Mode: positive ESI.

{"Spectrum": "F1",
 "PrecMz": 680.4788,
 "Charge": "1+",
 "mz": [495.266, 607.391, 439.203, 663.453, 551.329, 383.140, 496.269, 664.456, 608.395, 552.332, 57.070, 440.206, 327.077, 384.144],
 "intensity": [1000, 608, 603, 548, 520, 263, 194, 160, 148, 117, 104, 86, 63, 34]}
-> Likely Tris(2,4-di-tert-butylphenyl)phosphate, CC(C)(C)c1ccc(OP(=O)(Oc2ccc(C(C)(C)C)cc2C(C)(C)C)Oc2ccc(C(C)(C)C)cc2C(C)(C)C)c(C(C)(C)C)c1 (C42H63O4P, [M+NH4]+). Likely class: Organic phosphoric acids and derivatives. Observed at 11.2 min.
Candidates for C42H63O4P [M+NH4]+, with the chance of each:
Tris(2,4-di-tert-butylphenyl)phosphate, CC(C)(C)c1ccc(OP(=O)(Oc2ccc(C(C)(C)C)cc2C(C)(C)C)Oc2ccc(C(C)(C)C)cc2C(C)(C)C)c(C(C)(C)C)c1, p=0.86
not listed, p=0.14
Assigned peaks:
663.453 C42H64O4P+ (loss of NH3)
607.391 C38H56O4P+ (loss of C4H11N)
551.329 C34H48O4P+
495.266 C30H40O4P+
439.203 C26H32O4P+
383.140 C22H24O4P+
327.077 C18H16O4P+
57.070 C4H9+ (*C(C)(C)C)

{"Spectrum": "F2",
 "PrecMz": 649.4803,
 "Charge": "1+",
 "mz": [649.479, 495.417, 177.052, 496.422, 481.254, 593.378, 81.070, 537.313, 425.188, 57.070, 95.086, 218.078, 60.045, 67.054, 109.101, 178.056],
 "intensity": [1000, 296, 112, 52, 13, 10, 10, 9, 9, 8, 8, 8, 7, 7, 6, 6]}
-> Ion formula probably C37H70KO6+. Another ion of the same compound would help confirm this. Observed at 11.0 min.
Assigned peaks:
649.479 C37H70KO6+ (precursor)
495.417 C29H60KO3+

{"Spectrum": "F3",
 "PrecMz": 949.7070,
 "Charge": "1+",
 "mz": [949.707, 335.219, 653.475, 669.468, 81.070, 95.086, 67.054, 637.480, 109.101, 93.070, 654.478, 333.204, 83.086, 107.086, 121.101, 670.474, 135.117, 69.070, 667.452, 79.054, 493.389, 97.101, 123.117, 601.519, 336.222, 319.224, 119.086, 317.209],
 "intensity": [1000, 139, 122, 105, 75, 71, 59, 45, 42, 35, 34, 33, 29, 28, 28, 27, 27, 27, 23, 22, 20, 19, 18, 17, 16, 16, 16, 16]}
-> Low-mass fragments fit 135.117 C10H15+, 123.117 C9H15+, 119.086 C9H11+, 109.101 C8H13+, 107.086 C8H11+, 97.101 C7H13+, 95.086 C7H11+, 93.070 C7H9+, 83.086 C6H11+, 81.070 C6H9+, 79.054 C6H7+, 69.070 C5H9+, 67.054 C5H7+. Observed at 11.1 min.

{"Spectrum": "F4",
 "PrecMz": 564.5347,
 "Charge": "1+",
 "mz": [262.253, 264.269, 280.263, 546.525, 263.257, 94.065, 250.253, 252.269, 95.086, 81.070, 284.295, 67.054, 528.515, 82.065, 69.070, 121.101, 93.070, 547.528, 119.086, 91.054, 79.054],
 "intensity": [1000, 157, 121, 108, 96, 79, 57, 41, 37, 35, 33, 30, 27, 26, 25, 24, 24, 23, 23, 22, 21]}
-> Tentatively the lipid Cer 36:2;O2 (C36H69NO3, [M+H]+). Observed at 11.1 min.
Assigned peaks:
546.525 C36H68NO2+ (loss of H2O)
280.263 C18H34NO+
264.269 C18H34N+
262.253 C18H32N+
252.269 C17H34N+
250.253 C17H32N+
94.065 C6H8N+

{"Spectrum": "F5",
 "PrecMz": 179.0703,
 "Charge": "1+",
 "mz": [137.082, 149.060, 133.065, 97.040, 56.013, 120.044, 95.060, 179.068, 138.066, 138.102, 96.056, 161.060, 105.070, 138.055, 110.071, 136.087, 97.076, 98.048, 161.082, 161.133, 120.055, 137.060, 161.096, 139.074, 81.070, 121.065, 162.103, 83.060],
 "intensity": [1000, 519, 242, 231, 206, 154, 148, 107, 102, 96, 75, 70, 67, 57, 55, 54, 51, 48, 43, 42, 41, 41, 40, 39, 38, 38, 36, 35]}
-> C10H11O3+; most likely C10H10O3 as [M+H]+. No structure assigned. Some main peaks are unassigned, so the spectrum may be mixed. Observed at 11.3 min.

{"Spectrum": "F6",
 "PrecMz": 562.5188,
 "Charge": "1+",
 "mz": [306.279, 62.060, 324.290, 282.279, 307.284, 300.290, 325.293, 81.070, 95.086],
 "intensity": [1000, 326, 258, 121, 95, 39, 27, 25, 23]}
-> C36H68NO3+; most likely C36H67NO3 as [M+H]+. No structure assigned. Likely class: Fatty Acyls. Observed at 11.3 min.
Candidates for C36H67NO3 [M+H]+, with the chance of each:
CCCCCC=CCC=CCCCCCCCC(=O)NCCOC(=O)CCCCCCCCCCCCCCC (in silico), p=0.15
N-hexadecanoyl-N-(2-hydroxyethyl)octadeca-9,12-dienamide, CCCCCC=CCC=CCCCCCCCC(=O)N(CCO)C(=O)CCCCCCCCCCCCCCC, p=0.07
2-(hexadecanoylamino)ethyl (9Z,12Z)-octadeca-9,12-dienoate, CCCCCC=CCC=CCCCCCCCC(=O)OCCNC(=O)CCCCCCCCCCCCCCC, p=0.06
not listed, p=0.72
Assigned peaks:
324.290 C20H38NO2+
306.279 C20H36NO+
282.279 C18H36NO+
62.060 C2H8NO+

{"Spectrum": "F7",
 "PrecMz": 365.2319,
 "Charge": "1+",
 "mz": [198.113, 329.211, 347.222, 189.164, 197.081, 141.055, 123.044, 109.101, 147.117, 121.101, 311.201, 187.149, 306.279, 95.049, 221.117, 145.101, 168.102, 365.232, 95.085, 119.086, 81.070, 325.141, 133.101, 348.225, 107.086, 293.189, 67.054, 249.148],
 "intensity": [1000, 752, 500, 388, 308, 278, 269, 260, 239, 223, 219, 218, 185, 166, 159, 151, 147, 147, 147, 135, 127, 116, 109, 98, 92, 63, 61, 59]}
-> C21H33O5+; most likely C21H32O5 as [M+H]+. No structure assigned. Observed at 11.3 min.
Assigned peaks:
365.232 C21H33O5+ (precursor)
347.222 C21H31O4+ (loss of H2O)
329.211 C21H29O3+ (loss of 2 H2O)
311.201 C21H27O2+ (loss of 3 H2O)
249.148 C15H21O3+
221.117 C13H17O3+
197.081 C10H13O4+
189.164 C14H21+
187.149 C14H19+
147.117 C11H15+
145.101 C11H13+
141.055 C7H9O3+
133.101 C10H13+
123.044 C7H7O2+
119.086 C9H11+
109.101 C8H13+
107.086 C8H11+
95.085 C7H11+
95.049 C6H7O+
81.070 C6H9+
67.054 C5H7+

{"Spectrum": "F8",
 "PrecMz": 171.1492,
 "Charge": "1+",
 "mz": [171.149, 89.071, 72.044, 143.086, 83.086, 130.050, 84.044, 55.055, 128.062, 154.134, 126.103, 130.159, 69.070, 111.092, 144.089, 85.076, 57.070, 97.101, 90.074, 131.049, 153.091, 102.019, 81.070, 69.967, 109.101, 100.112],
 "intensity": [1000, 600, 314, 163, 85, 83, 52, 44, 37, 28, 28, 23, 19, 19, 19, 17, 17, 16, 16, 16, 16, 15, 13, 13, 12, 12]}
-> Tentatively 3-Cyclohexyl-1,1-dimethylurea, CN(C)C(=O)NC1CCCCC1 (C9H18N2O, [M+H]+). Observed at 11.1 min.
Candidates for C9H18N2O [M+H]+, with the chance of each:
3-Cyclohexyl-1,1-dimethylurea, CN(C)C(=O)NC1CCCCC1, p=0.62
not listed, p=0.38
Assigned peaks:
171.149 C9H19N2O+ (precursor)
89.071 C3H9N2O+ (loss of C6H10)
84.044 C4H6NO+ (loss of C5H13N)
83.086 C6H11+ (loss of C3H8N2O)
72.044 C3H6NO+ (loss of C6H13N)
55.055 C4H7+

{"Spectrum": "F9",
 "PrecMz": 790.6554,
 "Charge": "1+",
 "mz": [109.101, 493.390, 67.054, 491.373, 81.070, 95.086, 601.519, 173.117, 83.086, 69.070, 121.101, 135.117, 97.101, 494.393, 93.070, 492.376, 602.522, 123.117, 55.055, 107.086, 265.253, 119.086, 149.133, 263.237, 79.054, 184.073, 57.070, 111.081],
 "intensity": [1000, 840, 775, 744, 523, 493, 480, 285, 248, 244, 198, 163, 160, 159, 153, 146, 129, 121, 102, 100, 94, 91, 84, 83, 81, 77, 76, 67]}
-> C48H88NO7+; most likely C48H84O7 as [M+NH4]+. No structure assigned. Likely class: Glycerolipids. Observed at 11.0 min.
Assigned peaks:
601.519 C39H69O4+
493.390 C30H53O5+
491.373 C30H51O5+
265.253 C18H33O+
263.237 C18H31O+
173.117 C9H17O3+
149.133 C11H17+
135.117 C10H15+
123.117 C9H15+
119.086 C9H11+
111.081 C7H11O+
109.101 C8H13+
107.086 C8H11+
97.101 C7H13+
95.086 C7H11+
93.070 C7H9+
83.086 C6H11+
81.070 C6H9+
79.054 C6H7+
69.070 C5H9+
67.054 C5H7+
57.070 C4H9+
55.055 C4H7+

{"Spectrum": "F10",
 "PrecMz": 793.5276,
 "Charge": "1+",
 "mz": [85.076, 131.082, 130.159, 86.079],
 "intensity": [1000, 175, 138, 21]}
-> Low-mass fragments fit 131.082 C5H11N2O2+, 130.159 C8H20N+, 85.076 C4H9N2+. Observed at 11.2 min.

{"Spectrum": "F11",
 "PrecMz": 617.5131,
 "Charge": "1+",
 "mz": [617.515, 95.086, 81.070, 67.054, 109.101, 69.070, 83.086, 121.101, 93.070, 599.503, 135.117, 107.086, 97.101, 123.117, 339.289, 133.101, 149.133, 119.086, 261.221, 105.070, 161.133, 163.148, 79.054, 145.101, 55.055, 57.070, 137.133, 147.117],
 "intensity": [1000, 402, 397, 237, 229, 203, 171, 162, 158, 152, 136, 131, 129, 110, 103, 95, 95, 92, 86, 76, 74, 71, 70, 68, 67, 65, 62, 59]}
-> Ion formula probably C39H69O5+. Observed at 11.0 min.
Assigned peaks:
617.515 C39H69O5+ (precursor)
599.503 C39H67O4+ (loss of H2O)
339.289 C21H39O3+
261.221 C18H29O+
163.148 C12H19+
161.133 C12H17+
149.133 C11H17+
147.117 C11H15+
145.101 C11H13+
137.133 C10H17+
135.117 C10H15+
133.101 C10H13+
123.117 C9H15+
119.086 C9H11+
109.101 C8H13+
107.086 C8H11+
105.070 C8H9+
97.101 C7H13+
95.086 C7H11+
93.070 C7H9+
83.086 C6H11+
81.070 C6H9+
79.054 C6H7+
69.070 C5H9+
67.054 C5H7+
57.070 C4H9+
55.055 C4H7+

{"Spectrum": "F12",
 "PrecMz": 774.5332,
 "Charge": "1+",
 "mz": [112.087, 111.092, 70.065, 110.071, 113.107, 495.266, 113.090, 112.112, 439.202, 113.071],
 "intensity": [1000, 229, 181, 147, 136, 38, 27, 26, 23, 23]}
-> Low-mass fragments fit 113.107 C6H13N2+, 112.087 C5H10N3+, 111.092 C6H11N2+, 110.071 C5H8N3+, 70.065 C4H8N+. Observed at 11.3 min.

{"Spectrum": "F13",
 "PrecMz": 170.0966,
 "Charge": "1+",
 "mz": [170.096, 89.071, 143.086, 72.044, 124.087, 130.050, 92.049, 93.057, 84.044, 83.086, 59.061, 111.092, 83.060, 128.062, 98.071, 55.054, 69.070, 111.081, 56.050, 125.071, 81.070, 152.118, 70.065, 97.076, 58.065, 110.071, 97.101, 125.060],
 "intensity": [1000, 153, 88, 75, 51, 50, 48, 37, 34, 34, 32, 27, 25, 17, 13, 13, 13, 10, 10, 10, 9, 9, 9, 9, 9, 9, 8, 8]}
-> Ion formula probably C12H12N+. Observed at 11.3 min.

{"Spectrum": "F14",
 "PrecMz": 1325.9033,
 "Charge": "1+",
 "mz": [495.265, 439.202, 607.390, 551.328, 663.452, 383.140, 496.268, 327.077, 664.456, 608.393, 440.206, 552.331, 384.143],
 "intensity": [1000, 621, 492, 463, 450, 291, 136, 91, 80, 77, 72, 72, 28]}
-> Likely Tris(2,4-di-tert-butylphenyl)phosphate, CC(C)(C)c1ccc(OP(=O)(Oc2ccc(C(C)(C)C)cc2C(C)(C)C)Oc2ccc(C(C)(C)C)cc2C(C)(C)C)c(C(C)(C)C)c1 (C42H63O4P, [2M+H]+). Likely class: Organic phosphoric acids and derivatives. Another ion of the same compound would help confirm this. Observed at 11.2 min.
Assigned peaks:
383.140 C22H24O4P+
327.077 C18H16O4P+

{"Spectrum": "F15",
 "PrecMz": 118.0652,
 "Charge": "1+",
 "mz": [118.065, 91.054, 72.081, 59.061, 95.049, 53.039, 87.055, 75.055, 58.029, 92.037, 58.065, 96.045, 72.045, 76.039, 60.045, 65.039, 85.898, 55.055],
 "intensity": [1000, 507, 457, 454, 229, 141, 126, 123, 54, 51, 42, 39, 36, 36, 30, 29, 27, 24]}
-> Ion formula probably C8H8N+. Observed at 11.3 min.

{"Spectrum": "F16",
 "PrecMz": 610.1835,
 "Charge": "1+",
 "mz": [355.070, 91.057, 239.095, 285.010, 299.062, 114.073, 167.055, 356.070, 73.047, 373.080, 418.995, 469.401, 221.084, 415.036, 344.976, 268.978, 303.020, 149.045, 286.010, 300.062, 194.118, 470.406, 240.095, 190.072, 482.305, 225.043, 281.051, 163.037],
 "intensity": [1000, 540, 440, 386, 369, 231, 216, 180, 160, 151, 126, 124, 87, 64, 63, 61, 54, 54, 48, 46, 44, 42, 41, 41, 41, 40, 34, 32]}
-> Reads as siloxane background ion. Observed at 11.0 min.

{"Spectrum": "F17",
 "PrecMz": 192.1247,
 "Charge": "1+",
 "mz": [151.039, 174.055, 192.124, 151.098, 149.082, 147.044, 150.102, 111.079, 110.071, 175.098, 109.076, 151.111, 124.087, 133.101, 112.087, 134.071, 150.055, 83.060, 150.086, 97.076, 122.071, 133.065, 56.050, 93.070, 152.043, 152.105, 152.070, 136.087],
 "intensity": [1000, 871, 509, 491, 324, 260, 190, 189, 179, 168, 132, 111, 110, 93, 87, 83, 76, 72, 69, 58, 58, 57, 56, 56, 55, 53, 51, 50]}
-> Ion formula probably C9H14N5+. Observed at 11.1 min.

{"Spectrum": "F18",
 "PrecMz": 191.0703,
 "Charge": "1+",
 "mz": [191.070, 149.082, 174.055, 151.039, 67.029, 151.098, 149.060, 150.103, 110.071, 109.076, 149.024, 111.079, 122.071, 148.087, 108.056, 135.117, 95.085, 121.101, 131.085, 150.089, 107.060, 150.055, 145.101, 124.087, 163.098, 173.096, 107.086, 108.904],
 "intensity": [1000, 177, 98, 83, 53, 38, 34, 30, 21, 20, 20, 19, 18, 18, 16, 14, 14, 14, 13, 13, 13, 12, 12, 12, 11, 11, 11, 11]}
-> Ion formula probably C11H11O3+. Another ion of the same compound would help confirm this. Observed at 11.0 min.

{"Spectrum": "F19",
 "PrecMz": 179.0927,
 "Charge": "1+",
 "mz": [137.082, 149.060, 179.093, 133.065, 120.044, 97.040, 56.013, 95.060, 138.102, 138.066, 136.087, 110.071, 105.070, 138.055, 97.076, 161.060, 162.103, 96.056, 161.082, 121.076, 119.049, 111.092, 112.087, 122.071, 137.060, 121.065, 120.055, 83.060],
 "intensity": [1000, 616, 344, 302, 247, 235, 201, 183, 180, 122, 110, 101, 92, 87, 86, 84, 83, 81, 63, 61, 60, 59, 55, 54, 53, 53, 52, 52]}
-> Ion formula probably C8H11N4O+. Observed at 11.1 min.
Assigned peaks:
179.093 C8H11N4O+ (precursor)
161.082 C8H9N4+ (loss of H2O)
138.066 C6H8N3O+ (loss of C2H3N)
137.082 C6H9N4+ (loss of C2H2O)
136.087 C7H10N3+ (loss of HNCO)
122.071 C6H8N3+ (loss of C2H3NO)
121.076 C7H9N2+ (loss of CH2N2O)
120.055 C6H6N3+ (loss of C2H5NO)
120.044 C7H6NO+ (loss of CH5N3)
112.087 C5H10N3+ (loss of C3HNO)
111.092 C6H11N2+ (loss of C2N2O)
110.071 C5H8N3+ (loss of C3H3NO)
97.076 C5H9N2+ (loss of C3H2N2O)
97.040 C4H5N2O+ (loss of C4H6N2)
96.056 C4H6N3+ (loss of C4H5NO)
95.060 C5H7N2+ (loss of C3H4N2O)
83.060 C4H7N2+ (loss of C4H4N2O)
56.013 C2H2NO+

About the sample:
Organism: Alternaria
MS platform: Q Exactive
Study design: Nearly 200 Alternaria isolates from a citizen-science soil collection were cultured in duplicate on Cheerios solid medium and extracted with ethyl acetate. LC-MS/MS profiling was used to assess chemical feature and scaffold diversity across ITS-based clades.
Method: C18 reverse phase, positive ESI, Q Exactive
Material: fungal culture extract
Time: 3 weeks
Extract: ethyl acetate
Dataset: Chemical and Genetic Fungal Diversity
